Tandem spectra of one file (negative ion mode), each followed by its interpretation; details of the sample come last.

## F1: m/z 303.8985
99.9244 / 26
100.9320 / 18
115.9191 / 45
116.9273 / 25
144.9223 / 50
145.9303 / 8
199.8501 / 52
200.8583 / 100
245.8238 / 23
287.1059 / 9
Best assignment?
Reads as inorganic or metal-containing ion. Estimated probability 0.80. RT = 644 s CE 21.5.

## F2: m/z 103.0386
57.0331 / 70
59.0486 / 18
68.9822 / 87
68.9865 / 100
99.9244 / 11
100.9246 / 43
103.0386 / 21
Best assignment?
Precursor loses CH2O2 to 57.0331. The spectrum may be mixed. RT = 646 s CE 21.5.

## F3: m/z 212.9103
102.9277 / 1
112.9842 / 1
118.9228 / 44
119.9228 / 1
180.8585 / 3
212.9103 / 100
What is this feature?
Reads as inorganic or metal-containing ion. Estimated probability 0.80. RT = 645 s CE 21.5.

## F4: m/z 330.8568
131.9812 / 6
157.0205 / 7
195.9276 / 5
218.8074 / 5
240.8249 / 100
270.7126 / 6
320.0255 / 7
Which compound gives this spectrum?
Reads as inorganic or metal-containing ion. Estimated probability 0.65. RT = 648 s CE 21.5.

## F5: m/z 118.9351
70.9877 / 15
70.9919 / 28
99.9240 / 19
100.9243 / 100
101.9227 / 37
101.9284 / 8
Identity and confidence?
Reads as inorganic or metal-containing ion. A better scan would help confirm this. Estimated probability 0.78. The spectrum may be mixed. RT = 644 s CE 21.5.

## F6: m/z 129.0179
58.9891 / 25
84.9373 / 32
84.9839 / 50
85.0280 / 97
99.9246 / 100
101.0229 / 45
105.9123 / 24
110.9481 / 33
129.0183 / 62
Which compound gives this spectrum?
Reads as inorganic or metal-containing ion. Estimated probability 0.80. The spectrum may be mixed. RT = 645 s CE 21.5.

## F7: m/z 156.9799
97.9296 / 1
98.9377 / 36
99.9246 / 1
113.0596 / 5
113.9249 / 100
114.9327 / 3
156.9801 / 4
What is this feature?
Reads as inorganic or metal-containing ion. Estimated probability 0.80. RT = 647 s CE 21.5.

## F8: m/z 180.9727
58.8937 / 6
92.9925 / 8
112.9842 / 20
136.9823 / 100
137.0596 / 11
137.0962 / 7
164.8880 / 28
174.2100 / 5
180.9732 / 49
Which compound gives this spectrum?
Reads as inorganic or metal-containing ion. Estimated probability 0.80. RT = 646 s CE 21.5.

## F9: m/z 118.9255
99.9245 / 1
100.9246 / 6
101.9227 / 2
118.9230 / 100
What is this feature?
Reads as inorganic or metal-containing ion. Estimated probability 0.80. RT = 645 s CE 21.5.

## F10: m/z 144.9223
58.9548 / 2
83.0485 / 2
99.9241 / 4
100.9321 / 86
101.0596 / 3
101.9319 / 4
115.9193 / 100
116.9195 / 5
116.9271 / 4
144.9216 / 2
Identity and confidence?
Reads as inorganic or metal-containing ion. Estimated probability 0.80. RT = 644 s CE 21.5.

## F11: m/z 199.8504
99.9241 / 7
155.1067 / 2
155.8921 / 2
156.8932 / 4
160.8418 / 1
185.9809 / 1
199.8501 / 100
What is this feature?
Reads as inorganic or metal-containing ion. Estimated probability 0.80. RT = 646 s CE 21.5.

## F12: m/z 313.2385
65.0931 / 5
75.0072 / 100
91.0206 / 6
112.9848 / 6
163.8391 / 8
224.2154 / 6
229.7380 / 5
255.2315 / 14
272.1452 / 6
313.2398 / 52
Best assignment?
Ion C18H33O4-, likely [M-H]- of C18H34O4; structure open. Much of the strong signal is not assigned to this ion. RT = 643 s CE 21.5.

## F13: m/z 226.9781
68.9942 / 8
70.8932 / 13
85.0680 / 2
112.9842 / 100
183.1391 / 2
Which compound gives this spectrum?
Reads as inorganic or metal-containing ion. A better scan would help confirm this. Estimated probability 0.78. RT = 647 s CE 21.5.

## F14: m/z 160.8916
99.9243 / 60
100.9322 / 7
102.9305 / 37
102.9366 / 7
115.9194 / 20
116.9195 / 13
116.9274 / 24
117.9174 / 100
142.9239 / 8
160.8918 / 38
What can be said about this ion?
Reads as inorganic or metal-containing ion. Estimated probability 0.80. The spectrum may be mixed. RT = 643 s CE 21.5.

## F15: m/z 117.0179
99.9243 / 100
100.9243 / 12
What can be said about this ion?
Reads as inorganic or metal-containing ion. A better scan would help confirm this. Estimated probability 0.78. The spectrum may be mixed. RT = 648 s CE 21.5.

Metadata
Species: Solanum lycopersicum
Mass spectrometer: Thermo Q Exactive Plus Orbitrap
Material: roots
Treatment: hypoxia (48 h waterlogging)
Strain: Moneymaker
Method: C30 reversed phase, negative mode
Extract: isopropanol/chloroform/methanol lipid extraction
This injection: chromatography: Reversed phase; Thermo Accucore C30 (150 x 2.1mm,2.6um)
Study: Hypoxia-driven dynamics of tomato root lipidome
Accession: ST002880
